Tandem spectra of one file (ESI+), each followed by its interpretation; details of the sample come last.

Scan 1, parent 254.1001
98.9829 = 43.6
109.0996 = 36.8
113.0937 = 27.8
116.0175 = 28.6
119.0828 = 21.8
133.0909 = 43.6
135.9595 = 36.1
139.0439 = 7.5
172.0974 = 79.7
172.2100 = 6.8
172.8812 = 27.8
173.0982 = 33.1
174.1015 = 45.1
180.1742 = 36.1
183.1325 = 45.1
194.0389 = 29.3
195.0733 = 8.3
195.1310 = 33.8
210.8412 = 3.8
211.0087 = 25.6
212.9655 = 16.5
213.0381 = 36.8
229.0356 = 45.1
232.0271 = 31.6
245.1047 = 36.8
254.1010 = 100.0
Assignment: Best ion formula, uncertain: C10H17NNaO5+. This ion alone may not settle the call. Much of the strong signal is not assigned to this ion. Eluted at 4.0 min.

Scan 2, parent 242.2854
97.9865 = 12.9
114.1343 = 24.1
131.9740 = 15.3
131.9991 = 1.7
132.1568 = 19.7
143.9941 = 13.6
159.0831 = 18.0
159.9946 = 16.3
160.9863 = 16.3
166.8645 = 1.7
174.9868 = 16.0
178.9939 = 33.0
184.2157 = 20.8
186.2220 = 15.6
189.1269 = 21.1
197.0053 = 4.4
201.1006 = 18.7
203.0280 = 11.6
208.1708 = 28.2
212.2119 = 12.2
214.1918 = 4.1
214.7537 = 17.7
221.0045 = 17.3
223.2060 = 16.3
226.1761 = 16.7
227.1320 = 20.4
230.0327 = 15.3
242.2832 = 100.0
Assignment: Best ion formula, uncertain: C16H36N+. Much of the strong signal is not assigned to this ion. Eluted at 4.2 min.

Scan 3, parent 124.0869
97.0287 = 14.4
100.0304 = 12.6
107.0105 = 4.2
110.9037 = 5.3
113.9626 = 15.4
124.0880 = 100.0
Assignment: Best ion formula, uncertain: C6H10N3+. Eluted at 4.4 min.

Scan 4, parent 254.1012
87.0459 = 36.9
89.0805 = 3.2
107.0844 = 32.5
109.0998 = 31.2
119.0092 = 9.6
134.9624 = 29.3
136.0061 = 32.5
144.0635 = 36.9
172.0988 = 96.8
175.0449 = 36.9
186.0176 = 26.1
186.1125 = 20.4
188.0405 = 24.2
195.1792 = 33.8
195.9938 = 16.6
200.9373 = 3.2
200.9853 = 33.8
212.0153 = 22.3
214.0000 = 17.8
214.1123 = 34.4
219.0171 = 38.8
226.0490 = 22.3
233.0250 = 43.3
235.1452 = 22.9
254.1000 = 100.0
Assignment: Best ion formula, uncertain: C10H17NNaO5+. Eluted at 4.6 min.

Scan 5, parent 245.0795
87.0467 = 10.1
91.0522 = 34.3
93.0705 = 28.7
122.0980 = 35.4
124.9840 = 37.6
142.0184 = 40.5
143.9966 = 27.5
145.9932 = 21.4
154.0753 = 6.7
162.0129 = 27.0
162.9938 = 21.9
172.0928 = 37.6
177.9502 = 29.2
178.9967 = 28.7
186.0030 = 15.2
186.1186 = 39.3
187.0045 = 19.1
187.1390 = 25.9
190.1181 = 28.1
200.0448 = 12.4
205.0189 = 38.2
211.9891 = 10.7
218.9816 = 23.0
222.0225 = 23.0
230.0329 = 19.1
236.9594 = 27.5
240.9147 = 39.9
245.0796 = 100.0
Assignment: Composition C12H14NaO4+; not identified further. This ion alone may not settle the call. Much of the strong signal is not assigned to this ion. Eluted at 4.9 min.

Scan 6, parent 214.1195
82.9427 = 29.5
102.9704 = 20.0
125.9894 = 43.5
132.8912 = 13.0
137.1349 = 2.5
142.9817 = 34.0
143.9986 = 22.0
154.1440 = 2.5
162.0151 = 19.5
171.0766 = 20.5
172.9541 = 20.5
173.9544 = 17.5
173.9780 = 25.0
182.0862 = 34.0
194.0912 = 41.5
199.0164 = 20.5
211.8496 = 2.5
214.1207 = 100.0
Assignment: Best ion formula, uncertain: C12H17NNaO+. This ion alone may not settle the call. Much of the strong signal is not assigned to this ion. Eluted at 5.0 min.

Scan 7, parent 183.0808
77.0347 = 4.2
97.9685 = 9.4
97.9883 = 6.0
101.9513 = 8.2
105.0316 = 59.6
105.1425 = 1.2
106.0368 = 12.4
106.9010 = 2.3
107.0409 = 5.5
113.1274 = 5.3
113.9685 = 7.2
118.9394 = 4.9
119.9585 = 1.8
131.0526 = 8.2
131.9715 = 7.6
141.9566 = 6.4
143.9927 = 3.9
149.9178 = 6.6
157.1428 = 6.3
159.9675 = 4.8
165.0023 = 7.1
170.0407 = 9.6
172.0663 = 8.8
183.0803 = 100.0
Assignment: Best ion formula, uncertain: C13H11O+. Eluted at 5.2 min.

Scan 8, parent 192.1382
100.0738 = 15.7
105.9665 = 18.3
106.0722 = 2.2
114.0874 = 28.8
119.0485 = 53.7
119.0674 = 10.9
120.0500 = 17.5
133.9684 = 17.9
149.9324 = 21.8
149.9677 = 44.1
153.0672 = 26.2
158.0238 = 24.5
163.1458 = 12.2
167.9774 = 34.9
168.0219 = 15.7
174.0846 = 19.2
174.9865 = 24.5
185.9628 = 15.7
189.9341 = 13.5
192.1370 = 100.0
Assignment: Best ion formula, uncertain: C12H18NO+. This scan alone may not settle the call. Much of the strong signal is not assigned to this ion. Eluted at 5.4 min.

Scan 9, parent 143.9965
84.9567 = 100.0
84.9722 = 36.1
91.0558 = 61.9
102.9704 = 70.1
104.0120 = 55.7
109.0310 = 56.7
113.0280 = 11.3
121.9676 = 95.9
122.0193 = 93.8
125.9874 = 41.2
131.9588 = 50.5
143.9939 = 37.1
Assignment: Likely inorganic or metal-containing ion. This scan alone may not settle the call. Eluted at 5.5 min.

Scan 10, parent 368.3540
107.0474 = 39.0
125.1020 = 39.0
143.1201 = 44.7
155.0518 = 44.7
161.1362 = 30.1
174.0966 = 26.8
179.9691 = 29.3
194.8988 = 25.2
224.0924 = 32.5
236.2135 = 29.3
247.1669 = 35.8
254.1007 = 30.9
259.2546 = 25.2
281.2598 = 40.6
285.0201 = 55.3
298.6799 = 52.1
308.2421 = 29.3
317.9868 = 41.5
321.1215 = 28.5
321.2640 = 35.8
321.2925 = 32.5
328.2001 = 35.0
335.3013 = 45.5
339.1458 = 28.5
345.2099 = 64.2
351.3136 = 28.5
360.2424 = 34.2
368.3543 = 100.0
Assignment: Best ion formula, uncertain: C23H46NO2+. This scan alone may not settle the call. Much of the strong signal is not assigned to this ion. Eluted at 6.4 min.

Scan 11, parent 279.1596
90.9742 = 5.3
107.9623 = 6.0
121.0279 = 7.6 [C7H5O2+]
125.0282 = 6.8
149.0234 = 100.0 [C8H5O3+]
149.0791 = 3.5
149.9543 = 3.5
150.0282 = 24.0
167.0424 = 8.8
201.9836 = 9.9
205.0863 = 18.7 [C12H13O3+ (C4H10O lost)]
205.2547 = 2.3
206.0882 = 18.2
219.1699 = 17.1
220.1788 = 7.0
220.9419 = 4.6
223.1015 = 5.3
228.9149 = 8.8
238.2521 = 7.3
245.2319 = 2.2
261.1104 = 6.6
263.1286 = 10.9 [C15H19O4+ (CH4 lost)]
279.1564 = 19.2
Assignment: [M+H]+ of C16H22O4; a weak lead is Dibutyl phthalate, CCCCOC(=O)c1ccccc1C(=O)OCCCC or something close to it. Eluted at 6.4 min.
Possible structures for C16H22O4 [M+H]+ (probability): Dibutyl phthalate, CCCCOC(=O)c1ccccc1C(=O)OCCCC 0.21; Diisobutyl phthalate, CC(C)COC(=O)c1ccccc1C(=O)OCC(C)C 0.03; not listed 0.76

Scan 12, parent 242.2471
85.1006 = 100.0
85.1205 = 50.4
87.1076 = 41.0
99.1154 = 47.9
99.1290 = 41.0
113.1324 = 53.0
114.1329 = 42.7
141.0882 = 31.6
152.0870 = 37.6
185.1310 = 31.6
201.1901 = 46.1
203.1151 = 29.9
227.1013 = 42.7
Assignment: Composition C15H32NO+; not identified further. This scan alone may not settle the call. Much of the strong signal is not assigned to this ion. Eluted at 6.8 min.

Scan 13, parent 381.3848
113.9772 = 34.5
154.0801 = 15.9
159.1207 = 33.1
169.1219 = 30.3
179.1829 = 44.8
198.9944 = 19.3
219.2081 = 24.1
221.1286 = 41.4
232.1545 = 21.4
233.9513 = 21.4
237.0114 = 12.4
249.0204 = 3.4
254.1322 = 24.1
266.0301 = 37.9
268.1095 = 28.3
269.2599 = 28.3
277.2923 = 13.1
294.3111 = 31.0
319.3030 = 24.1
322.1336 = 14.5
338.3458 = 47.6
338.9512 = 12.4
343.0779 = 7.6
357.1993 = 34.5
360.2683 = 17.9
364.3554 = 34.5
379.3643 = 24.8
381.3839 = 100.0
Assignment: Best ion formula, uncertain: C24H49N2O+. Much of the strong signal is not assigned to this ion. Eluted at 7.0 min.

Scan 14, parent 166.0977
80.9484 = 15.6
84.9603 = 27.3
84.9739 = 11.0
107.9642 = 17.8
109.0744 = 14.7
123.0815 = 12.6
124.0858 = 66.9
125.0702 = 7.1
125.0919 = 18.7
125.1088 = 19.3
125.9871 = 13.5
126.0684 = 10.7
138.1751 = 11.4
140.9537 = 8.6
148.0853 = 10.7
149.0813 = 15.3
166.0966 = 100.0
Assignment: Composition C8H12N3O+; not identified further. This scan alone may not settle the call. Eluted at 7.0 min.

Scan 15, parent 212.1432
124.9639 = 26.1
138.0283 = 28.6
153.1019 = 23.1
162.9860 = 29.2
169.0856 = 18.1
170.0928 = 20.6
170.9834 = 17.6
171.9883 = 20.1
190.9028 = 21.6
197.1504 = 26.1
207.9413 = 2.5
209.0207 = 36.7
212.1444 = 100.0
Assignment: Best ion formula, uncertain: C15H18N+. This scan alone may not settle the call. Much of the strong signal is not assigned to this ion. Eluted at 7.0 min.

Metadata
Acquired on: maXis
Study design: Skin swabs from Hadza people and from chimpanzees, plus environmental items such as repellents, were profiled by untargeted LC-MS/MS. The design compares skin of different body sites and species against control blanks.
Sample metadata: run type: blank; method: C18 reversed-phase, positive mode, maXis
Project: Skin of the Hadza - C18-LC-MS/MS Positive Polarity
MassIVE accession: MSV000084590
